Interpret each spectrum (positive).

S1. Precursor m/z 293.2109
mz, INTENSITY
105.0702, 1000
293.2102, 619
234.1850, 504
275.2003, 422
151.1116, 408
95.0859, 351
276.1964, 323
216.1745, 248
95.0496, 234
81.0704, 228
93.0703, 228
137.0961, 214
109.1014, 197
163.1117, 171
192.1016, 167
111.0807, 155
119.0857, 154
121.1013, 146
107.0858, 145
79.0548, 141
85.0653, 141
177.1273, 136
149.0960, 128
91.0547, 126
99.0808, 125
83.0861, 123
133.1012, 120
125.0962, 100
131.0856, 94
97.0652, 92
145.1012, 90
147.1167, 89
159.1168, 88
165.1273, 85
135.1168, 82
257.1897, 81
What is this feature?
Likely formula C18H28O3 ([M+H]+, ion C18H29O3+). Confidence 0.84. Eluted at 192 s.
Peaks: m/z 293.2102 precursor; m/z 275.2003 C18H27O2+; m/z 257.1897 C18H25O+; m/z 177.1273 C12H17O+; m/z 165.1273 C11H17O+; m/z 163.1117 C11H15O+; m/z 159.1168 C12H15+; m/z 151.1116 C10H15O+; m/z 149.0960 C10H13O+; m/z 147.1167 C11H15+; m/z 145.1012 C11H13+; m/z 137.0961 C9H13O+; m/z 135.1168 C10H15+; m/z 131.0856 C10H11+; m/z 119.0857 C9H11+; m/z 111.0807 C7H11O+; m/z 109.1014 C8H13+; m/z 107.0858 C8H11+; m/z 105.0702 C8H9+; m/z 99.0808 C6H11O+; m/z 97.0652 C6H9O+; m/z 95.0859 C7H11+; m/z 95.0496 C6H7O+; m/z 93.0703 C7H9+; m/z 91.0547 C7H7+; m/z 85.0653 C5H9O+; m/z 83.0861 C6H11+; m/z 81.0704 C6H9+; m/z 79.0548 C6H7+

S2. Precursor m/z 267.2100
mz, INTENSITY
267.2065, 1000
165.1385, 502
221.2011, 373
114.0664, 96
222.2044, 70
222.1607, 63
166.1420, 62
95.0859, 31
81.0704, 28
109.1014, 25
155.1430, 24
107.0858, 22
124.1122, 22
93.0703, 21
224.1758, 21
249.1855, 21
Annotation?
By mass alone: 95.0859 C7H11+, 81.0704 C6H9+. Eluted at 193 s.

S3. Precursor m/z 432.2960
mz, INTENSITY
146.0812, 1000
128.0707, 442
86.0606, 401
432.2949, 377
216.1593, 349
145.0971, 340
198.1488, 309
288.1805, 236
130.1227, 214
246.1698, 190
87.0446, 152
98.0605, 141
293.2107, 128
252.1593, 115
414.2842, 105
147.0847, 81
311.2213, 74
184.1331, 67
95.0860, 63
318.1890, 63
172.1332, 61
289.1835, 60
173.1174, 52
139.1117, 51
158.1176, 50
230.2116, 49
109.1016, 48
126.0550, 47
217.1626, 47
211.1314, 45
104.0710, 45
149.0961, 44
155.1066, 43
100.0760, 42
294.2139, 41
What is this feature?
Tentative composition C22H42NO7+. This scan alone may not settle the call. Confidence 0.73. Eluted at 193 s.
Peaks: m/z 432.2949 precursor; m/z 414.2842 C22H40NO6+; m/z 311.2213 C18H31O4+; m/z 288.1805 C14H26NO5+; m/z 246.1698 C12H24NO4+; m/z 230.2116 C13H28NO2+; m/z 216.1593 C11H22NO3+; m/z 198.1488 C11H20NO2+; m/z 184.1331 C10H18NO2+; m/z 173.1174 C9H17O3+; m/z 172.1332 C9H18NO2+; m/z 158.1176 C8H16NO2+; m/z 155.1066 C9H15O2+; m/z 149.0961 C10H13O+; m/z 146.0812 C6H12NO3+; m/z 139.1117 C9H15O+; m/z 130.1227 C7H16NO+; m/z 128.0707 C6H10NO2+; m/z 126.0550 C6H8NO2+; m/z 109.1016 C8H13+; m/z 104.0710 C4H10NO2+; m/z 100.0760 C5H10NO+; m/z 98.0605 C5H8NO+; m/z 95.0860 C7H11+; m/z 87.0446 C4H7O2+; m/z 86.0606 C4H8NO+

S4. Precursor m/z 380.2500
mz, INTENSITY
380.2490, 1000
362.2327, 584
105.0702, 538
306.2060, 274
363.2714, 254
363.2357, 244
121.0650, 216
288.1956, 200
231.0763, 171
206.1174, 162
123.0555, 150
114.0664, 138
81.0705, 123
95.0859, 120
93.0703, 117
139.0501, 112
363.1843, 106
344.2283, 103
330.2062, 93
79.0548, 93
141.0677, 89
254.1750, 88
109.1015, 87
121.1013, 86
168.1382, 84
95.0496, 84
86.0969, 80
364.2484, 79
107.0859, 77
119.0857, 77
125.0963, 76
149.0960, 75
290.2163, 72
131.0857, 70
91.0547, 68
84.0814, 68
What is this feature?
By mass alone: 149.0960 C10H13O+, 139.0501 C6H7N2O2+, 131.0857 C10H11+, 123.0555 C6H7N2O+, 121.0650 C8H9O+, 119.0857 C9H11+, 114.0664 C4H8N3O+, 109.1015 C8H13+, 107.0859 C8H11+, 105.0702 C8H9+, 95.0859 C7H11+, 95.0496 C6H7O+, 93.0703 C7H9+, 91.0547 C7H7+, 86.0969 C5H12N+, 84.0814 C5H10N+, 81.0705 C6H9+, 79.0548 C6H7+. Eluted at 194 s.

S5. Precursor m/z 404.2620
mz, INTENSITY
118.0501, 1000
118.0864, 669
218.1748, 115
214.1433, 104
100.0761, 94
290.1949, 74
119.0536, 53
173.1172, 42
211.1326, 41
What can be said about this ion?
Formula candidates: C18H39NNaO7+ (score 0.17, explains 81%). By mass alone: 118.0864 C5H12NO2+, 118.0501 C4H8NO3+, 100.0761 C5H10NO+. Eluted at 195 s.

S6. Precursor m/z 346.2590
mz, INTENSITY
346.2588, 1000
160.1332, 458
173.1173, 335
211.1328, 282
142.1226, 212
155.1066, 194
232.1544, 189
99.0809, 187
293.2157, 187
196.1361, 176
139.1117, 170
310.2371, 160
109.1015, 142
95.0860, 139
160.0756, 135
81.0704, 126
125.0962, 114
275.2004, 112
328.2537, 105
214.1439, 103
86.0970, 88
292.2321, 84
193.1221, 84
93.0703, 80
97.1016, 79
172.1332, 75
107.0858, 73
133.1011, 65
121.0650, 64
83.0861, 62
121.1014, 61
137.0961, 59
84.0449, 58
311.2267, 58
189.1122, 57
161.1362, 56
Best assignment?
Likely formula C18H35NO5 ([M+H]+, ion C18H36NO5+). Confidence 0.86. Eluted at 195 s.
Peaks: m/z 346.2588 precursor; m/z 310.2371 C18H32NO3+; m/z 275.2004 C18H27O2+; m/z 232.1544 C11H22NO4+; m/z 214.1439 C11H20NO3+; m/z 189.1122 C9H17O4+; m/z 173.1173 C9H17O3+; m/z 172.1332 C9H18NO2+; m/z 160.1332 C8H18NO2+; m/z 160.0756 C10H10NO+; m/z 155.1066 C9H15O2+; m/z 142.1226 C8H16NO+; m/z 139.1117 C9H15O+; m/z 137.0961 C9H13O+; m/z 121.0650 C8H9O+; m/z 109.1015 C8H13+; m/z 107.0858 C8H11+; m/z 99.0809 C6H11O+; m/z 97.1016 C7H13+; m/z 95.0860 C7H11+; m/z 93.0703 C7H9+; m/z 86.0970 C5H12N+; m/z 84.0449 C4H6NO+; m/z 83.0861 C6H11+; m/z 81.0704 C6H9+

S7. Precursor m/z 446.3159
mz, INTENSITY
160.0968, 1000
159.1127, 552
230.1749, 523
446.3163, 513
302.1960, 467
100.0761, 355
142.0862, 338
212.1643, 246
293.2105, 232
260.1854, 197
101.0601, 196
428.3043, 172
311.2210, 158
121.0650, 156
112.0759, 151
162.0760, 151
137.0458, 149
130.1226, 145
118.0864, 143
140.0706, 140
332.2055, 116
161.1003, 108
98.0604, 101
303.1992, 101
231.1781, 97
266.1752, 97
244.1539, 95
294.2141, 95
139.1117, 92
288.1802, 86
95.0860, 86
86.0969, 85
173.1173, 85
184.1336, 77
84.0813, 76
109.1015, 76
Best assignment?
By mass alone: 173.1173 C9H17O3+, 160.0968 C7H14NO3+, 159.1127 C7H15N2O2+, 142.0862 C7H12NO2+, 140.0706 C7H10NO2+, 139.1117 C9H15O+, 137.0458 C5H5N4O+, 130.1226 C7H16NO+, 121.0650 C8H9O+, 118.0864 C5H12NO2+, 112.0759 C6H10NO+, 109.1015 C8H13+, 101.0601 C5H9O2+, 100.0761 C5H10NO+, 98.0604 C5H8NO+, 95.0860 C7H11+, 86.0969 C5H12N+, 84.0813 C5H10N+. Eluted at 195 s.

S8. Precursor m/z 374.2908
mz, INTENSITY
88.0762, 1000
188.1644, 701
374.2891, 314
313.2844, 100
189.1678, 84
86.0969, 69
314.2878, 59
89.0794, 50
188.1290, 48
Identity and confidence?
Tentative composition C20H40NO5+. Confidence 0.76. Eluted at 196 s.
Peaks: m/z 374.2891 precursor; m/z 188.1644 C10H22NO2+; m/z 188.1290 C9H18NO3+; m/z 88.0762 C4H10NO+; m/z 86.0969 C5H12N+

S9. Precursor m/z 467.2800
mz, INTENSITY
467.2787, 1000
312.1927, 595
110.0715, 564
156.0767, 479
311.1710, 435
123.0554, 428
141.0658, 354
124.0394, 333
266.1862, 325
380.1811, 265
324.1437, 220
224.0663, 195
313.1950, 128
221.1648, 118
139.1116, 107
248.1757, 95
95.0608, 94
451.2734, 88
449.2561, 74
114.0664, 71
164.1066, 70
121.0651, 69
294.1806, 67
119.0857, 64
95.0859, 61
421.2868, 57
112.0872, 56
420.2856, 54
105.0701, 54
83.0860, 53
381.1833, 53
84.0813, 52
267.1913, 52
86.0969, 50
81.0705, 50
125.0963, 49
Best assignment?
By mass alone: 156.0767 C6H10N3O2+, 141.0658 C6H9N2O2+, 124.0394 C6H6NO2+, 123.0554 C6H7N2O+, 121.0651 C8H9O+, 119.0857 C9H11+, 114.0664 C4H8N3O+, 112.0872 C5H10N3+, 110.0715 C5H8N3+, 105.0701 C8H9+, 95.0859 C7H11+, 95.0608 C5H7N2+, 86.0969 C5H12N+, 84.0813 C5H10N+, 83.0860 C6H11+, 81.0705 C6H9+. Eluted at 197 s.

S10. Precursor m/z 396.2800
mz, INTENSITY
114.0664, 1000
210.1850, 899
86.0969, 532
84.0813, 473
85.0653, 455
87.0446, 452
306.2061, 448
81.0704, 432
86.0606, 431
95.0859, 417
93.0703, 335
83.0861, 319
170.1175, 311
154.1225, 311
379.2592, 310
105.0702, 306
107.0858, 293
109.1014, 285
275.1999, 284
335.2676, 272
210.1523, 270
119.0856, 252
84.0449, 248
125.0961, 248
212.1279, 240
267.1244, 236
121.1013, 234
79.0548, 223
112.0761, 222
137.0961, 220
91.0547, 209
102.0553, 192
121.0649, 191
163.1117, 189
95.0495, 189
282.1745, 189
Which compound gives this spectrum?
By mass alone: 137.0961 C9H13O+, 121.0649 C8H9O+, 119.0856 C9H11+, 114.0664 C4H8N3O+, 112.0761 C6H10NO+, 109.1014 C8H13+, 107.0858 C8H11+, 105.0702 C8H9+, 102.0553 C4H8NO2+, 95.0859 C7H11+, 95.0495 C6H7O+, 93.0703 C7H9+, 91.0547 C7H7+, 87.0446 C4H7O2+, 86.0969 C5H12N+, 86.0606 C4H8NO+, 85.0653 C5H9O+, 84.0813 C5H10N+, 84.0449 C4H6NO+, 83.0861 C6H11+, 81.0704 C6H9+, 79.0548 C6H7+. Eluted at 197 s.

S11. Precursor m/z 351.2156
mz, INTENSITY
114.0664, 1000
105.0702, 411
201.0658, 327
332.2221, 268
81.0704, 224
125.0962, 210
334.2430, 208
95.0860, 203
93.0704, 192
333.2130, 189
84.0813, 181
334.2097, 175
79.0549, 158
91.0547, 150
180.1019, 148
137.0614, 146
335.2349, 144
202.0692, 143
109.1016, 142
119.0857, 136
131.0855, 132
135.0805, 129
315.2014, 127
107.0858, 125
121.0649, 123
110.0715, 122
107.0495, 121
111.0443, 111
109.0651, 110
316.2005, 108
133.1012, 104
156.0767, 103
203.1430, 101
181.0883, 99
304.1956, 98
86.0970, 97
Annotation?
By mass alone: 156.0767 C6H10N3O2+, 135.0805 C9H11O+, 131.0855 C10H11+, 121.0649 C8H9O+, 119.0857 C9H11+, 114.0664 C4H8N3O+, 111.0443 C6H7O2+, 110.0715 C5H8N3+, 109.1016 C8H13+, 109.0651 C7H9O+, 107.0858 C8H11+, 107.0495 C7H7O+, 105.0702 C8H9+, 95.0860 C7H11+, 93.0704 C7H9+, 91.0547 C7H7+, 86.0970 C5H12N+, 84.0813 C5H10N+, 81.0704 C6H9+, 79.0549 C6H7+. Eluted at 198 s.

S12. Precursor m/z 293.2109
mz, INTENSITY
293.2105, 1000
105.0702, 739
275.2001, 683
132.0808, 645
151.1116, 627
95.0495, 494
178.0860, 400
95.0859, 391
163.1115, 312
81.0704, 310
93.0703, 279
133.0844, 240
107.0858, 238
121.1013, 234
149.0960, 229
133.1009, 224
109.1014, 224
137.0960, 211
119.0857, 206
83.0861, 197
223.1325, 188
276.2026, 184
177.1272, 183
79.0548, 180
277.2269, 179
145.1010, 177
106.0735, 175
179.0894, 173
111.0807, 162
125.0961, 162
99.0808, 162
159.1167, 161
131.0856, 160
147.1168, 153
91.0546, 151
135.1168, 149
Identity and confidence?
Likely formula C18H28O3 ([M+H]+, ion C18H29O3+). Confidence 0.83. Eluted at 198 s.
Peaks: m/z 293.2105 precursor; m/z 275.2001 C18H27O2+; m/z 223.1325 C13H19O3+; m/z 177.1272 C12H17O+; m/z 163.1115 C11H15O+; m/z 159.1167 C12H15+; m/z 151.1116 C10H15O+; m/z 149.0960 C10H13O+; m/z 147.1168 C11H15+; m/z 145.1010 C11H13+; m/z 137.0960 C9H13O+; m/z 135.1168 C10H15+; m/z 131.0856 C10H11+; m/z 119.0857 C9H11+; m/z 111.0807 C7H11O+; m/z 109.1014 C8H13+; m/z 107.0858 C8H11+; m/z 105.0702 C8H9+; m/z 99.0808 C6H11O+; m/z 95.0859 C7H11+; m/z 95.0495 C6H7O+; m/z 93.0703 C7H9+; m/z 91.0546 C7H7+; m/z 83.0861 C6H11+; m/z 81.0704 C6H9+; m/z 79.0548 C6H7+

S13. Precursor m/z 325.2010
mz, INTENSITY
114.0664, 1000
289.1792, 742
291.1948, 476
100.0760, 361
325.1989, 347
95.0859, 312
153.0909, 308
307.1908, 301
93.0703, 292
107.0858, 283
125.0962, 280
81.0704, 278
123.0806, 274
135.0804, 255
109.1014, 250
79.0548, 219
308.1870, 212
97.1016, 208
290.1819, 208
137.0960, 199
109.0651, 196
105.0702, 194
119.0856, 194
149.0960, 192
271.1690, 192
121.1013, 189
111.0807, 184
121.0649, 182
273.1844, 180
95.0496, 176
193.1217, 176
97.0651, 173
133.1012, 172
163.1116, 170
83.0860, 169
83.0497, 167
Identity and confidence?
Tentative composition C18H29O5+. Confidence 0.71. Eluted at 199 s.
Peaks: m/z 325.1989 precursor; m/z 307.1908 C18H27O4+; m/z 289.1792 C18H25O3+; m/z 271.1690 C18H23O2+; m/z 193.1217 C12H17O2+; m/z 163.1116 C11H15O+; m/z 153.0909 C9H13O2+; m/z 149.0960 C10H13O+; m/z 137.0960 C9H13O+; m/z 135.0804 C9H11O+; m/z 123.0806 C8H11O+; m/z 121.0649 C8H9O+; m/z 119.0856 C9H11+; m/z 111.0807 C7H11O+; m/z 109.1014 C8H13+; m/z 109.0651 C7H9O+; m/z 107.0858 C8H11+; m/z 105.0702 C8H9+; m/z 97.1016 C7H13+; m/z 97.0651 C6H9O+; m/z 95.0859 C7H11+; m/z 95.0496 C6H7O+; m/z 93.0703 C7H9+; m/z 83.0860 C6H11+; m/z 83.0497 C5H7O+; m/z 81.0704 C6H9+; m/z 79.0548 C6H7+

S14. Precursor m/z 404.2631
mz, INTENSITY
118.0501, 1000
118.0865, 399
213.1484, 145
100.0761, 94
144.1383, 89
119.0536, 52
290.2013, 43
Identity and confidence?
Formula candidates: C20H38NO7+ (score 0.36, explains 80%). By mass alone: 144.1383 C8H18NO+, 118.0865 C5H12NO2+, 118.0501 C4H8NO3+, 100.0761 C5H10NO+. Eluted at 200 s.

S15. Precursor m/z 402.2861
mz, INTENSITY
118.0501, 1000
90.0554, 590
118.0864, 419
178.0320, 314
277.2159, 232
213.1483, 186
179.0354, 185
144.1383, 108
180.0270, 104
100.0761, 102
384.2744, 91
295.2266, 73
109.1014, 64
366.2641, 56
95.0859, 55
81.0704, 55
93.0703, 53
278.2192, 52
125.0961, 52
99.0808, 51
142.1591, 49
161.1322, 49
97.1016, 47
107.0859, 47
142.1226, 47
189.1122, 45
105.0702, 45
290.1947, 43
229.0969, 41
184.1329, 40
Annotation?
Formula candidates: C21H40NO6+ (score 0.70, explains 80%). The first would be C21H39NO6 as [M+H]+. If C21H40NO6+: peaks explained: 384.2744 C21H38NO5+, 366.2641 C21H36NO4+, 295.2266 C18H31O3+, 277.2159 C18H29O2+, 213.1483 C12H21O3+, 189.1122 C9H17O4+, 184.1329 C10H18NO2+, 161.1322 C12H17+, 144.1383 C8H18NO+, 142.1591 C9H20N+, 142.1226 C8H16NO+, 118.0864 C5H12NO2+, 118.0501 C4H8NO3+, 109.1014 C8H13+, 107.0859 C8H11+, 105.0702 C8H9+, 100.0761 C5H10NO+, 99.0808 C6H11O+, 97.1016 C7H13+, 95.0859 C7H11+, 93.0703 C7H9+, 90.0554 C3H8NO2+, 81.0704 C6H9+. Eluted at 200 s.

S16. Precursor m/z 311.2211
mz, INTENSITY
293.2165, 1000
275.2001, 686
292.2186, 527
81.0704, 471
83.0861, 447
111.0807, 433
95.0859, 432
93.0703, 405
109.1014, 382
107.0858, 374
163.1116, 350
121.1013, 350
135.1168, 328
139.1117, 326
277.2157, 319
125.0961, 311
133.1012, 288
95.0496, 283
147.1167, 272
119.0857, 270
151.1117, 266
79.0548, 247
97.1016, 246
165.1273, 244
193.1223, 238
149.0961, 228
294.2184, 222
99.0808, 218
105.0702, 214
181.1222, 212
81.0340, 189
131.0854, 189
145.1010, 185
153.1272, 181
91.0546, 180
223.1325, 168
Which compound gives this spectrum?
The ion is C18H31O4+. Confidence 0.99. Eluted at 202 s.
Peaks: m/z 275.2001 C18H27O2+; m/z 223.1325 C13H19O3+; m/z 193.1223 C12H17O2+; m/z 181.1222 C11H17O2+; m/z 165.1273 C11H17O+; m/z 163.1116 C11H15O+; m/z 153.1272 C10H17O+; m/z 151.1117 C10H15O+; m/z 149.0961 C10H13O+; m/z 147.1167 C11H15+; m/z 145.1010 C11H13+; m/z 139.1117 C9H15O+; m/z 135.1168 C10H15+; m/z 131.0854 C10H11+; m/z 119.0857 C9H11+; m/z 111.0807 C7H11O+; m/z 109.1014 C8H13+; m/z 107.0858 C8H11+; m/z 105.0702 C8H9+; m/z 99.0808 C6H11O+; m/z 97.1016 C7H13+; m/z 95.0859 C7H11+; m/z 95.0496 C6H7O+; m/z 93.0703 C7H9+; m/z 91.0546 C7H7+; m/z 83.0861 C6H11+; m/z 81.0704 C6H9+; m/z 81.0340 C5H5O+; m/z 79.0548 C6H7+

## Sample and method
Source given for the study: Homo sapiens
Instrument: Q Exactive
Preparation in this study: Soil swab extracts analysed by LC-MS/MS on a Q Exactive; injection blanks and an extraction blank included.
Study design: Soil collected beneath the left hip of two human corpses in a forensic decomposition study was sampled at multiple time points after placement. The design follows soil metabolite changes over days of decomposition, including before and after rupture.
Sample metadata: time: 14 days since placement; treatment: corpse decomposition; material: soil beneath corpse left hip; setting: pine forest; health: post rupture
Data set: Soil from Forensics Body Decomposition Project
